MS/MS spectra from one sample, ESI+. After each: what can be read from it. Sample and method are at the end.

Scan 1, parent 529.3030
strong (>30%): 89.0600 105.0695 [C8H9+] 121.0644 [C8H9O+] 133.0862
medium (5-30%): 106.0748 131.0822 [C5H11N2O2+] 144.0802 [C10H10N+] 147.0806 [C10H11O+] 165.0878 166.0900 177.1125 188.1014 210.1164 221.1400 225.1311 256.1387 301.1531 [C17H21N2O3+] 514.2882 514.7847 522.7654 526.2724 527.3275
Interpretation: Best ion formula, uncertain: C28H41N4O6+. This spectrum alone may not be enough to confirm it. RT = 312 s

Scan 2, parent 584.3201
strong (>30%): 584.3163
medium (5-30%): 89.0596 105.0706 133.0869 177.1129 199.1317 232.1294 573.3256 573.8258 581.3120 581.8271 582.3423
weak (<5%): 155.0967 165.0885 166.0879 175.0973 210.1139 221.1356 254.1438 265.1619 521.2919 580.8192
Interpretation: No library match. No confident formula. By mass alone: 89.0596 C4H9O2+. Commonly read as 89.0596 (polyethylene glycol unit), though other structures fit. RT = 313 s

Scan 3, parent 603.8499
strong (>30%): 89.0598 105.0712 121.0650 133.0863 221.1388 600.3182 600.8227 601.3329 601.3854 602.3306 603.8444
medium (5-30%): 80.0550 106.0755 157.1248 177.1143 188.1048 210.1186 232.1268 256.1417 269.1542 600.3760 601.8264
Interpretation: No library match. No confident formula. By mass alone: 121.0650 C8H9O+, 89.0598 C4H9O2+. Commonly read as 89.0598 (polyethylene glycol unit), though other structures fit. RT = 313 s
